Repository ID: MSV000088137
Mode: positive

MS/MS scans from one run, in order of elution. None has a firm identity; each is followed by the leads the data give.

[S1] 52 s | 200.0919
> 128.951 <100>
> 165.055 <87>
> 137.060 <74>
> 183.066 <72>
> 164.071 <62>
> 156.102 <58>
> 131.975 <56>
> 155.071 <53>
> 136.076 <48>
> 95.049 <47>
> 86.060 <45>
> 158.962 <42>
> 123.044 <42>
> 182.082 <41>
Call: Ion formula C9H14NO4+; adduct and structure open. Estimated probability 0.95.
Peaks:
- 183.066 = C9H11O4+
- 182.082 = C9H12NO3+
- 165.055 = C9H9O3+
- 164.071 = C9H10NO2+
- 156.102 = C8H14NO2+
- 155.071 = C8H11O3+
- 137.060 = C8H9O2+
- 136.076 = C8H10NO+
- 123.044 = C7H7O2+
- 95.049 = C6H7O+
- 86.060 = C4H8NO+

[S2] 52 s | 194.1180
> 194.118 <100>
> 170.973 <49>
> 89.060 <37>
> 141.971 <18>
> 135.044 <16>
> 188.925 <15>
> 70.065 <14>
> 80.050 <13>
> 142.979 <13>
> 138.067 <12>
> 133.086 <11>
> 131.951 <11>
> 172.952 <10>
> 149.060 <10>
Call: Ion formula C11H16NO2+; adduct and structure open. A better scan would help confirm this.

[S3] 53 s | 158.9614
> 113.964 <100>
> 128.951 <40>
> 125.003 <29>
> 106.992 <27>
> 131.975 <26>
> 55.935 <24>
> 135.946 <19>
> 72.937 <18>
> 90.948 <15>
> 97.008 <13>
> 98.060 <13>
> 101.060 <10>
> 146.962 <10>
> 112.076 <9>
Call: Reads as inorganic or metal-containing ion. Estimated probability 0.80.

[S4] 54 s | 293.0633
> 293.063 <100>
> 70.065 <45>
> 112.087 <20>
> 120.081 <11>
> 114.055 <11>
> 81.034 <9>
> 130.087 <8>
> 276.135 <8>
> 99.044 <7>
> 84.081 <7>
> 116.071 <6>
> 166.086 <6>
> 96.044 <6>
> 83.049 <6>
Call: By mass alone: 130.087 C6H12NO2+, 116.071 C5H10NO2+, 114.055 C5H8NO2+, 112.087 C5H10N3+, 99.044 C5H7O2+, 96.044 C5H6NO+, 84.081 C5H10N+, 83.049 C5H7O+, 81.034 C5H5O+, 70.065 C4H8N+.

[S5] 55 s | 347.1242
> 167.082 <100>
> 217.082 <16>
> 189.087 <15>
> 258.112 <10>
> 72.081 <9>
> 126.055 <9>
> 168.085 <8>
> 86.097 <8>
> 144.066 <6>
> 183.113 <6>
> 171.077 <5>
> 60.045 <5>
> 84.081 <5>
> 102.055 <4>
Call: Likely formula C17H18N2O6 ([M+H]+, ion C17H19N2O6+). Estimated probability 0.72.
Peaks:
- 258.112 = C15H16NO3+
- 217.082 = C8H13N2O5+
- 189.087 = C7H13N2O4+
- 183.113 = C9H15N2O2+
- 171.077 = C7H11N2O3+
- 167.082 = C8H11N2O2+
- 144.066 = C6H10NO3+
- 126.055 = C6H8NO2+
- 102.055 = C4H8NO2+
- 86.097 = C5H12N+
- 84.081 = C5H10N+
- 72.081 = C4H10N+
- 60.045 = C2H6NO+

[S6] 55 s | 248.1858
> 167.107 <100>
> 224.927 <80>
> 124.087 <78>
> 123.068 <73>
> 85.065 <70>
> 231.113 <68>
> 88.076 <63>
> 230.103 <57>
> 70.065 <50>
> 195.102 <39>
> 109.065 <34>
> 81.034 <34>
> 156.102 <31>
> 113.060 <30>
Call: Likely formula C12H25NO4 ([M+H]+, ion C12H26NO4+). Estimated probability 0.80.
Peaks:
- 167.107 = C10H15O2+
- 123.068 = C7H9NO+•
- 113.060 = C6H9O2+
- 109.065 = C7H9O+
- 88.076 = C4H10NO+
- 85.065 = C5H9O+
- 81.034 = C5H5O+
- 70.065 = C4H8N+

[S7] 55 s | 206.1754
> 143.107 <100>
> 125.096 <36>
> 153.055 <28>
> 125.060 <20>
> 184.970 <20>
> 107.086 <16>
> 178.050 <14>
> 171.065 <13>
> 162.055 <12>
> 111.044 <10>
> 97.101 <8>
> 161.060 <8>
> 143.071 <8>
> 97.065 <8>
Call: Likely formula C10H20O3 ([M+NH4]+, ion C10H24NO3+). Estimated probability 0.83.
Peaks:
- 143.107 = C8H15O2+
- 125.096 = C8H13O+
- 107.086 = C8H11+
- 97.101 = C7H13+
- 97.065 = C6H9O+

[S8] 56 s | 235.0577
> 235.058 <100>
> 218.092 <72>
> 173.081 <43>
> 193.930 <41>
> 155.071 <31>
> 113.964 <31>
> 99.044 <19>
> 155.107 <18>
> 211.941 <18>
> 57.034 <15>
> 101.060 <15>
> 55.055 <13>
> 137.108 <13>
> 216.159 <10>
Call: Reads as inorganic or metal-containing ion. A better scan would help confirm this. Estimated probability 0.78.
